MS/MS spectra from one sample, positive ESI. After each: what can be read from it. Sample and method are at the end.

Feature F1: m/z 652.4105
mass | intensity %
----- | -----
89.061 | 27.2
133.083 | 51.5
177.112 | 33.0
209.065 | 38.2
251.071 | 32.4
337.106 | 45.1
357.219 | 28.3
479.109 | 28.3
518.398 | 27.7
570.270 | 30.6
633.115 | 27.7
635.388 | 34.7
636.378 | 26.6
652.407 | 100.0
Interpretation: Ion formula probably C28H62NO15+. Eluted at 184 s.

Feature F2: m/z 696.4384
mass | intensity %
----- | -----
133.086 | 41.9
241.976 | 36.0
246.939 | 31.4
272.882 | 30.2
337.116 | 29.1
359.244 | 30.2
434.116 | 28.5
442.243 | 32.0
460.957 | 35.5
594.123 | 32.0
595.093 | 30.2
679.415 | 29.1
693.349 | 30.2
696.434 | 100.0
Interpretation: Ion formula probably C30H66NO16+. This scan alone may not settle the call. Eluted at 189 s.

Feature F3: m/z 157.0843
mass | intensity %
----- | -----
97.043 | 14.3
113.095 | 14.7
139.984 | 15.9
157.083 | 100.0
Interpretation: Ion formula probably C6H14NaO3+. This ion alone may not settle the call. Eluted at 191 s.

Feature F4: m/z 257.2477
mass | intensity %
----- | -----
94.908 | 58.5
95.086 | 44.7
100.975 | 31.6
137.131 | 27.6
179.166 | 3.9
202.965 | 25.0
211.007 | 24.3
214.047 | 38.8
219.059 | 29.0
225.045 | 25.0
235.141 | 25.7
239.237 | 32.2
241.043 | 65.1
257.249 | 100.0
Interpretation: Ion formula probably C16H33O2+. May be an in-source fragment. Much of the strong signal is not assigned to this ion. Eluted at 195 s.

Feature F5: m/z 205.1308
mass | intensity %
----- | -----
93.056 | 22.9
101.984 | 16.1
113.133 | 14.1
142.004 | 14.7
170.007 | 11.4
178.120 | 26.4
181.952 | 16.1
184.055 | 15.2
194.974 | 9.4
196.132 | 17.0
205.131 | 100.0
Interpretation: Ion formula probably C10H18N2NaO+. This scan alone may not settle the call. Eluted at 202 s.

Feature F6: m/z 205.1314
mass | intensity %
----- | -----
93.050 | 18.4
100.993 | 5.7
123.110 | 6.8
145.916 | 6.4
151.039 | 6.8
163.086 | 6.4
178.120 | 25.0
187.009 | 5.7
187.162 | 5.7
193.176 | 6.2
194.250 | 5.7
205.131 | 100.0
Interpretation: Ion formula probably C10H18N2NaO+. This scan alone may not settle the call. Eluted at 203 s.

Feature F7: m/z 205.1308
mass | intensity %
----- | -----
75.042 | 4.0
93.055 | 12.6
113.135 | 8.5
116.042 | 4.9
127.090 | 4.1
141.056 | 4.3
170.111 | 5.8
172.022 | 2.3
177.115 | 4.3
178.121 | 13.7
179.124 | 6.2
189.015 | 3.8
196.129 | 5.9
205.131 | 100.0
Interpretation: Ion formula probably C10H18N2NaO+. This scan alone may not settle the call. Eluted at 206 s.

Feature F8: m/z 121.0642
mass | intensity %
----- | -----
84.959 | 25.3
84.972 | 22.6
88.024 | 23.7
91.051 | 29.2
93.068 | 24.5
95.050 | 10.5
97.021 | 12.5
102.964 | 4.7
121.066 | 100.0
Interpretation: Ion formula probably C8H9O+. This ion alone may not settle the call. Eluted at 206 s.

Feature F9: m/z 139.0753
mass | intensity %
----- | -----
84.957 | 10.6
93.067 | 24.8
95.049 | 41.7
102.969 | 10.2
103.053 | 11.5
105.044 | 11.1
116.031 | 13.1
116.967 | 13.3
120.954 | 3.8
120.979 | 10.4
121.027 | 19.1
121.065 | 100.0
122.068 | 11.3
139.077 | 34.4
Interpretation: Likely formula C8H10O2 ([M+H]+, ion C8H11O2+). This scan alone may not settle the call. (p = 0.75). Eluted at 207 s.
Assigned peaks: 95.049 C6H7O+ (loss of C2H4O); 103.053 C8H7+ (loss of 2 H2O); 121.065 C8H9O+ (loss of H2O)

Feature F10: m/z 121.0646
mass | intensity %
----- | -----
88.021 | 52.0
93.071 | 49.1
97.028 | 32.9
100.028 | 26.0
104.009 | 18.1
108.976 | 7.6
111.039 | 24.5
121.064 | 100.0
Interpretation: Ion formula probably C8H9O+. Eluted at 207 s.

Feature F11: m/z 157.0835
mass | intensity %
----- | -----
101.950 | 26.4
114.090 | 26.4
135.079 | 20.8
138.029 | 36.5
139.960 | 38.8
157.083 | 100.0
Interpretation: Ion formula probably C6H14NaO3+. This ion alone may not settle the call. Much of the strong signal is not assigned to this ion. Eluted at 209 s.

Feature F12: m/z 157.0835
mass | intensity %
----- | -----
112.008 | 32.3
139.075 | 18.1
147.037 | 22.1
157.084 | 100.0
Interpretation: Ion formula probably C6H14NaO3+. This ion alone may not settle the call. Eluted at 230 s.

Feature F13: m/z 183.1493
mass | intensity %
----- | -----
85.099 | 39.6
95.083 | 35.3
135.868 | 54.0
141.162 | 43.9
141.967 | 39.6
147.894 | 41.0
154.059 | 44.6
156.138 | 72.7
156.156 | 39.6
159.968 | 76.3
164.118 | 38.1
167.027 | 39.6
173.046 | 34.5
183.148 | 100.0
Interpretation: Ion formula C10H19N2O+; adduct and structure open. This scan alone may not settle the call. Much of the strong signal is not assigned to this ion. Eluted at 239 s.

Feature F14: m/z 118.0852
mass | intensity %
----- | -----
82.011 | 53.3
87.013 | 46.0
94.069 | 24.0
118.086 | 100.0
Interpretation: Ion formula probably C5H12NO2+. This scan alone may not settle the call. Eluted at 243 s.

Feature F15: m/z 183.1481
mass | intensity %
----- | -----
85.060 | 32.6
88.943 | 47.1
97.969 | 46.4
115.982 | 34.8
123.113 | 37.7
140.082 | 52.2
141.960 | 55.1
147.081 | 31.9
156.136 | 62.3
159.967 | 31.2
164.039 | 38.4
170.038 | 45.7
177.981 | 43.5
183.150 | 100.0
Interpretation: Ion formula C10H19N2O+; adduct and structure open. This scan alone may not settle the call. Much of the strong signal is not assigned to this ion. Eluted at 248 s.

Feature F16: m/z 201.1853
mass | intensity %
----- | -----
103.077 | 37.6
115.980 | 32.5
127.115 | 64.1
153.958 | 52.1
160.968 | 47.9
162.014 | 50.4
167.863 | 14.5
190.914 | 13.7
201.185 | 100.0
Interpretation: Ion formula probably C12H25O2+. This scan alone may not settle the call. Much of the strong signal is not assigned to this ion. Eluted at 252 s.

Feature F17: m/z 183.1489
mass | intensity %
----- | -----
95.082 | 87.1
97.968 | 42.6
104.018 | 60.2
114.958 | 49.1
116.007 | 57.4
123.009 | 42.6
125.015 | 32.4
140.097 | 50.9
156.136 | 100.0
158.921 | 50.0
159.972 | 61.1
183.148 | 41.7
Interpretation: Ion formula probably C10H19N2O+. This spectrum alone may not be enough to confirm it. Much of the strong signal is not assigned to this ion. Eluted at 254 s.

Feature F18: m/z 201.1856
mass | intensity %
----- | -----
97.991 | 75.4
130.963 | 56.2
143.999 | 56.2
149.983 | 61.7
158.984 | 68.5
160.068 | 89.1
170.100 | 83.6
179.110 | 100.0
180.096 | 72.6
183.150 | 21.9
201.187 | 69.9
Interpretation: Ion formula probably C12H25O2+. This scan alone may not settle the call. Much of the strong signal is not assigned to this ion. Eluted at 257 s.

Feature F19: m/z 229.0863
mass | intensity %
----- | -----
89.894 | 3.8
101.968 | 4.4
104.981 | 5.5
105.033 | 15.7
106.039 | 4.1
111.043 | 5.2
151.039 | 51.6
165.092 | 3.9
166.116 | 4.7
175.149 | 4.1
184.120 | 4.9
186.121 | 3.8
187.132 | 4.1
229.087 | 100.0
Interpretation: Likely formula C14H12O3 ([M+H]+, ion C14H13O3+). (p = 0.87). Eluted at 259 s.
Ranked candidates for C14H12O3 [M+H]+: 17% oxybenzone, COc1ccc(C(=O)c2ccccc2)c(O)c1; 9% Salicylic acid p-tolyl ester, Cc1ccc(OC(=O)c2ccccc2O)cc1; 74% something else
Assigned peaks: 105.033 C7H5O+; 111.043 C6H7O2+; 151.039 C8H7O3+ (loss of C6H6); 229.087 precursor

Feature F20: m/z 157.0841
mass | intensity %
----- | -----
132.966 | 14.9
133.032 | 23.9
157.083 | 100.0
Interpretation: Ion formula probably C6H14NaO3+. This ion alone may not settle the call. Eluted at 260 s.

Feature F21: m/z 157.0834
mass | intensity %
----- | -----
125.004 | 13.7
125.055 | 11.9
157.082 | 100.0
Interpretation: Ion formula probably C6H14NaO3+. This ion alone may not settle the call. Eluted at 264 s.

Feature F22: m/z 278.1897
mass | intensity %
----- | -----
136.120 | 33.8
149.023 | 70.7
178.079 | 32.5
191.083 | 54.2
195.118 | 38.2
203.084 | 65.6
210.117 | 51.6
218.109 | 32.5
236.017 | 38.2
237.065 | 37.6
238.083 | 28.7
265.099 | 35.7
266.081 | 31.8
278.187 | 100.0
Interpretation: Ion formula probably C20H24N+. This scan alone may not settle the call. Much of the strong signal is not assigned to this ion. Eluted at 266 s.

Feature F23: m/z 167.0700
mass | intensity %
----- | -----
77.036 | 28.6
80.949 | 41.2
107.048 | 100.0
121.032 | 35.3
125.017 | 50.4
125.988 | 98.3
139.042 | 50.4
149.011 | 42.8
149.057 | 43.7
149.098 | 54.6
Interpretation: Likely formula C9H10O3 ([M+H]+, ion C9H11O3+). Much of the strong signal is not assigned to this ion. Eluted at 273 s.

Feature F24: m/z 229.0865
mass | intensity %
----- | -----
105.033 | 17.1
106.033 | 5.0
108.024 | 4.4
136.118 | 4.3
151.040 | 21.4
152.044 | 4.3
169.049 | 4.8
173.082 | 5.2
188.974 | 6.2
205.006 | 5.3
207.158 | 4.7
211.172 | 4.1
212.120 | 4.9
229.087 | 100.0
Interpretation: Likely formula C14H12O3 ([M+H]+, ion C14H13O3+). Eluted at 294 s.

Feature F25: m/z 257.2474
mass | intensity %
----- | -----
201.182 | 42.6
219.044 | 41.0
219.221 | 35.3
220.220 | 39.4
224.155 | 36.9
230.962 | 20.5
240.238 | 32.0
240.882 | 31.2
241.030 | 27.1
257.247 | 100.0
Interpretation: Ion formula probably C16H33O2+. May be an in-source fragment. Much of the strong signal is not assigned to this ion. Eluted at 305 s.

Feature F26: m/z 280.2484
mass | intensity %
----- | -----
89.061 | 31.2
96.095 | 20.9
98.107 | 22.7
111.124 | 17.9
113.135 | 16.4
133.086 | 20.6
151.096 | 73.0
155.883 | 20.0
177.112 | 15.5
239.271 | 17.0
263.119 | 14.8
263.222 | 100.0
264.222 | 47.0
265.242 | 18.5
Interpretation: Neutral losses: NH3 to 263.222. Eluted at 318 s.

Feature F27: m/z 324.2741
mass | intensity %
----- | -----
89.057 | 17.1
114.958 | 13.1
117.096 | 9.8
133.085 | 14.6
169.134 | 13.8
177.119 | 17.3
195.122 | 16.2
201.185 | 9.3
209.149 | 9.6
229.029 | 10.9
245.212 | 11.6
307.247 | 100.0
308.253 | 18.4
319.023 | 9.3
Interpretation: Ion formula probably C16H38NO5+. This ion alone may not settle the call. (p = 0.86). Eluted at 321 s.
Assigned peaks: 133.085 C6H13O3+; 195.122 C8H19O5+; 245.212 C14H29O3+ (loss of C2H9NO2); 307.247 C16H35O5+ (loss of NH3)

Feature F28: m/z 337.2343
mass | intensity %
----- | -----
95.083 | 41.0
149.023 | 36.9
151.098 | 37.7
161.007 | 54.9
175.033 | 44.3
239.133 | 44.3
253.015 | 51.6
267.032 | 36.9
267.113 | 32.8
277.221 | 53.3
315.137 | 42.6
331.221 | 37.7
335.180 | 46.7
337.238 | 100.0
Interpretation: Ion formula probably C18H34NaO4+. This ion alone may not settle the call. Much of the strong signal is not assigned to this ion. Eluted at 321 s.

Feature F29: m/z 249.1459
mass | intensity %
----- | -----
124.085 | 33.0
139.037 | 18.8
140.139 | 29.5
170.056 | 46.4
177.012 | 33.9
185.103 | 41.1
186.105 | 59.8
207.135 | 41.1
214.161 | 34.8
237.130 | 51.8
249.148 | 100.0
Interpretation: Ion formula C13H22NaO3+; adduct and structure open. This ion alone may not settle the call. Much of the strong signal is not assigned to this ion. Eluted at 321 s.

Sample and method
Source given for the study: Homo sapiens
Acquired on: maXis
Material: personal beauty product
Method: UPLC-Q-TOF maXis positive mode
Data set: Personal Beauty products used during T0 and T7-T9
